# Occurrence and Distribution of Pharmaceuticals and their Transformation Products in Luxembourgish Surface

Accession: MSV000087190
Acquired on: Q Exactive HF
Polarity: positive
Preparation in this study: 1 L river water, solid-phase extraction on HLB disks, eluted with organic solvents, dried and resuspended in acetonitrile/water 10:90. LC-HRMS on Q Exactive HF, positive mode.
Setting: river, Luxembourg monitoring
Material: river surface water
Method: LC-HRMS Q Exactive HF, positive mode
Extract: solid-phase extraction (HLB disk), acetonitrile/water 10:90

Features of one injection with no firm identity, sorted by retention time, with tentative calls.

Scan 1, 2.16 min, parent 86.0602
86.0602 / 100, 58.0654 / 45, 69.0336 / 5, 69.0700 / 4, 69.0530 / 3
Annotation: Likely formula C4H7NO ([M+H]+, ion C4H8NO+).
Assigned peaks: 58.0654 = C3H8N+ (CO lost); 69.0336 = C4H5O+ (NH3 lost); 86.0602 = C4H8NO+ precursor

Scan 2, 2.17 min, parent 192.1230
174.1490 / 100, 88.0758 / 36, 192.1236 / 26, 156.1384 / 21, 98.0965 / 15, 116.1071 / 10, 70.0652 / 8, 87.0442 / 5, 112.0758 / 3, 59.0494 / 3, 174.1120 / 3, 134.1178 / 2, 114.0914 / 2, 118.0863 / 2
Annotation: Tentative composition C8H18NO4+. Another ion of the same compound would help confirm this.

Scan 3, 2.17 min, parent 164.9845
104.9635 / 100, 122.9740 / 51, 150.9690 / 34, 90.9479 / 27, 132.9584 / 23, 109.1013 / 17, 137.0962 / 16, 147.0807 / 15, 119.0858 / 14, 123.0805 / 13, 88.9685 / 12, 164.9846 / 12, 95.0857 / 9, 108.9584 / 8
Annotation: Probably not a sample metabolite as such: iron adduct ion, FeC3H9O4+.

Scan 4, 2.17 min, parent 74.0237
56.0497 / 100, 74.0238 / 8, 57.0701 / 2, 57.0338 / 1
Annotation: The ion is C2H4NO2+. Possibly formed in the source.

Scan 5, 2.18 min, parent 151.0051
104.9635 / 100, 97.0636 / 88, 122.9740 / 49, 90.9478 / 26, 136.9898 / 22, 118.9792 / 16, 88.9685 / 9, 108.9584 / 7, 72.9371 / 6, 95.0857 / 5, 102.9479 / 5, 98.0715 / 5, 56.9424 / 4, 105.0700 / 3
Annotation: Reads as inorganic or metal-containing ion.

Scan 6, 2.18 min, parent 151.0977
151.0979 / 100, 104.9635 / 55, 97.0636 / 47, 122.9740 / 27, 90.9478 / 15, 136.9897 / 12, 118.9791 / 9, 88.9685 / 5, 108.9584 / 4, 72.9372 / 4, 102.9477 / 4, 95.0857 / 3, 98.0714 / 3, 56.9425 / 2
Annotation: Tentative composition C6H15O4+.

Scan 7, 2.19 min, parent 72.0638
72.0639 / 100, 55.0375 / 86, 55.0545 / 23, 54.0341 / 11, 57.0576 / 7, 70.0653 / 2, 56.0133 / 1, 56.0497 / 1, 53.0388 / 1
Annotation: The ion is C3H7N2+. The selected precursor is its M+1 isotope peak.

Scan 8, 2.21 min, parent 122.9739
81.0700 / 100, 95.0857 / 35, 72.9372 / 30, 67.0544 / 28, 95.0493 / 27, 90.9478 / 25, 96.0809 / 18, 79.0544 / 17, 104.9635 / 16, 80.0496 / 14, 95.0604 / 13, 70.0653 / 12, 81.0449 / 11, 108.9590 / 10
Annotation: Mass differences fit H2O to 104.9635, CH4O to 90.9478.

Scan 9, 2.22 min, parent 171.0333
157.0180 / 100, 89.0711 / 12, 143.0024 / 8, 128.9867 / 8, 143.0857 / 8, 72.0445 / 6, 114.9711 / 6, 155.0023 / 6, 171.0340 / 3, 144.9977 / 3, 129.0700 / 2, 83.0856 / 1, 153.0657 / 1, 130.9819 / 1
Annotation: Probably not a sample metabolite as such: calcium adduct ion, CaC7H10NNa+.

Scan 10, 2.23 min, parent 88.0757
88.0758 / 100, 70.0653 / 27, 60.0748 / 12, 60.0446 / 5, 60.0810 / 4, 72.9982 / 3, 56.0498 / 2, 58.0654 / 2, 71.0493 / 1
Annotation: Mass differences fit H2O to 70.0653, CO to 60.0810, C2H4 to 60.0446. Fragments with one fitting formula: 70.0653 C4H8N+, 60.0810 C3H10N+, 60.0446 C2H6NO+, 58.0654 C3H8N+, 56.0498 C3H6N+.

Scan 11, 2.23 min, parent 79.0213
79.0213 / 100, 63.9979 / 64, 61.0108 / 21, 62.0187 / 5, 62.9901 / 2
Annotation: [M+H]+ of C2H6OS: Dimethyl sulfoxide, C[S+](C)[O-].
Possible structures for C2H6OS [M+H]+ (probability): 90% Dimethyl sulfoxide, C[S+](C)[O-]; 10% something else
Assigned peaks: 61.0108 = C2H5S+ (H2O lost); 79.0213 = C2H7OS+ precursor

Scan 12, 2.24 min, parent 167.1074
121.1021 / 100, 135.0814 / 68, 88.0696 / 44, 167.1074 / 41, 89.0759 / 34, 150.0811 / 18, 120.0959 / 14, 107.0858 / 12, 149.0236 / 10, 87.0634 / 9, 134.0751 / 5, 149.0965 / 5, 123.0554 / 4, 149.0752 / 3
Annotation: Likely formula C10H14O2 ([M+H]+, ion C10H15O2+).
Assigned peaks: 107.0858 = C8H11+ (C2H4O2 lost); 121.1021 = C9H13+ (CH2O2 lost); 135.0814 = C9H11O+ (CH4O lost); 149.0965 = C10H13O+ (H2O lost); 167.1074 = C10H15O2+ precursor

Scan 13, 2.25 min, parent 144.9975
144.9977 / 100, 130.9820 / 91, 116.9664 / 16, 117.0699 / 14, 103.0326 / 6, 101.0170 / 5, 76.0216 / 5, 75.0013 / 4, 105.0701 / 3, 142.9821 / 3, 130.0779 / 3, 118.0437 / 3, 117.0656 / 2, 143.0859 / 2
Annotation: Reads as inorganic or metal-containing ion.

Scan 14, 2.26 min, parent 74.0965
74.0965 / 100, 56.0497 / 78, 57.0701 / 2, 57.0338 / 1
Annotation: Tentative composition C4H12N+.

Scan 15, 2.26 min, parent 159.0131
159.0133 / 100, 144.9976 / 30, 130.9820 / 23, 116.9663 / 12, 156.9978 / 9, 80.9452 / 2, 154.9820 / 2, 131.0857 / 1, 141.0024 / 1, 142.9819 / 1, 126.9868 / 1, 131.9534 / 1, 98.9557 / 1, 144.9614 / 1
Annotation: Mass differences fit C2H4 to 130.9820, C3H6 to 116.9663.

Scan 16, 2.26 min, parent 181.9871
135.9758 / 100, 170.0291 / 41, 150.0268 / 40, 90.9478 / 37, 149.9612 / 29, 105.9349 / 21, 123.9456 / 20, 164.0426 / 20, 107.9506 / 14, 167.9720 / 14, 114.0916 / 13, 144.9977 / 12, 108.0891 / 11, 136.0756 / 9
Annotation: Probably not a sample metabolite as such: iron adduct ion, FeC3H10O5+. This scan alone may not settle the call.

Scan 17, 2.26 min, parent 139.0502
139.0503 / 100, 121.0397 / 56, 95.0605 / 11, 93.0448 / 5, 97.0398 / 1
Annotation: [M+H]+ of C6H6N2O2, probably Urocanic acid, O=C(O)C=Cc1cnc[nH]1.
Possible structures for C6H6N2O2 [M+H]+ (probability): 81% Urocanic acid, O=C(O)C=Cc1cnc[nH]1; 19% something else
Assigned peaks: 93.0448 = C5H5N2+ (CH2O2 lost); 95.0605 = C5H7N2+ (CO2 lost); 121.0397 = C6H5N2O+ (H2O lost); 139.0503 = C6H7N2O2+ precursor

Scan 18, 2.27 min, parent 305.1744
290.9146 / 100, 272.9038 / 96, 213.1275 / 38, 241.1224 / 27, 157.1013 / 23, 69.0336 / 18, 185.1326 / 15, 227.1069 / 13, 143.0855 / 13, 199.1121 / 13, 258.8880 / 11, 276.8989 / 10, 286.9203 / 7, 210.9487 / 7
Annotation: The ion is C18H25O4+. This scan alone may not settle the call. Much of the strong signal is not assigned to this ion.

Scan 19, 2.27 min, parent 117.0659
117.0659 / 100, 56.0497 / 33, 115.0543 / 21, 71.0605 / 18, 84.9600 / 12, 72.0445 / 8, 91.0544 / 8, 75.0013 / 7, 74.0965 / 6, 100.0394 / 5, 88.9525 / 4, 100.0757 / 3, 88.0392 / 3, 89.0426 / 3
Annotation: Likely formula C4H8N2O2 ([M+H]+, ion C4H9N2O2+).
Possible structures (probability): 16% NC1CCN(O)C1=O as [M+H]+; 6% Dimethylglyoxime, CC(=NO)C(C)=NO as [M+H]+; 6% Canaline, NOCCC(N)C(=O)O as [M+H-H2O]+; 72% something else
Assigned peaks: 56.0497 = C3H6N+ (CH3NO2 lost); 71.0605 = C3H7N2+ (CH2O2 lost); 72.0445 = C3H6NO+ (CH3NO lost); 88.0392 = C3H6NO2+ (CH3N lost); 100.0394 = C4H6NO2+ (NH3 lost); 117.0659 = C4H9N2O2+ precursor

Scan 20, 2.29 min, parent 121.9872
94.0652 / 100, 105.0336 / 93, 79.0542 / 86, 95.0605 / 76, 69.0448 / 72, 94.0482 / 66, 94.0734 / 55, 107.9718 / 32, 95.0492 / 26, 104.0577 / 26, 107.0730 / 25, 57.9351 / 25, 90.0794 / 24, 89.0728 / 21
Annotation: No annotation.

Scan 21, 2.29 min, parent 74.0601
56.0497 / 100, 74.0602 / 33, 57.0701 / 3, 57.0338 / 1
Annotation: Likely formula C3H7NO ([M+H]+, ion C3H8NO+).
Possible structures for C3H7NO [M+H]+ (probability): 28% Aminoacetone, CC(=O)CN; 72% something else
Assigned peaks: 56.0497 = C3H6N+ (H2O lost); 74.0602 = C3H8NO+ precursor

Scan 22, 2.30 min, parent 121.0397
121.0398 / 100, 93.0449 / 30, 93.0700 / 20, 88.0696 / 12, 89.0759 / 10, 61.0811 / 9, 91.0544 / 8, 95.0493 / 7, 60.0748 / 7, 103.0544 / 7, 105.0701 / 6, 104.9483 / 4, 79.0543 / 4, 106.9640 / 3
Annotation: The ion is C6H5N2O+.

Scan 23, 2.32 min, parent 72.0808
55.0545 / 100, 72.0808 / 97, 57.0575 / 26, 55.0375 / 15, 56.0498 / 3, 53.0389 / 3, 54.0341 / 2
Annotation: The ion is C4H10N+.
Assigned peaks: 55.0545 = C4H7+ (NH3 lost); 72.0808 = C4H10N+ precursor

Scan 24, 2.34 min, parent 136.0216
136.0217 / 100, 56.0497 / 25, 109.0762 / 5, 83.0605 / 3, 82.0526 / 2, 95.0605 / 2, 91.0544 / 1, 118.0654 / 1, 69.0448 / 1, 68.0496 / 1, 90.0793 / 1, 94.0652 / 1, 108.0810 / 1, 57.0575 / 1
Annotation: Tentative composition C7H6NS+.

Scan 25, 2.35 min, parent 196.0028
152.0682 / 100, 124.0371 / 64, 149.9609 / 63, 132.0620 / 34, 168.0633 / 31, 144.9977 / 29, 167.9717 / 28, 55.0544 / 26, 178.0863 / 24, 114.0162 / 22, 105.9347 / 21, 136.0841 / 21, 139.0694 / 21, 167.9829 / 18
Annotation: Probably not a sample metabolite as such: iron adduct ion, FeC4H12O5+. This scan alone may not settle the call.

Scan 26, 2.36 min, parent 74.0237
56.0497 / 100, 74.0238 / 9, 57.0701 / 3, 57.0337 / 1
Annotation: The ion is C2H4NO2+. Possibly formed in the source.

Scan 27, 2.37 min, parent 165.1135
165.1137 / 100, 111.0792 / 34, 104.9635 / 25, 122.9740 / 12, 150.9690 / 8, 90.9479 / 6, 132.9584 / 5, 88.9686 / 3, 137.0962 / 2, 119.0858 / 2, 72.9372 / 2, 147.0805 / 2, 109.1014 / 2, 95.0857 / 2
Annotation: Tentative composition C8H13N4+. Another ion of the same compound would help confirm this.

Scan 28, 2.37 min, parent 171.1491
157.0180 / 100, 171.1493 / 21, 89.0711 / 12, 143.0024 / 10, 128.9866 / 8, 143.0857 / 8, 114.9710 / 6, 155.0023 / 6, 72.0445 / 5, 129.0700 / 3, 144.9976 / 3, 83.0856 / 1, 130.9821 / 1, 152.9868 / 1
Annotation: Tentative composition C9H19N2O+. Much of the strong signal is not assigned to this ion.

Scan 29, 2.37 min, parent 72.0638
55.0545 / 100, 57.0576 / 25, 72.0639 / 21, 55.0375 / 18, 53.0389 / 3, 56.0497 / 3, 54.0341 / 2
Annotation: The ion is C3H7N2+. The selected precursor is its M+1 isotope peak.
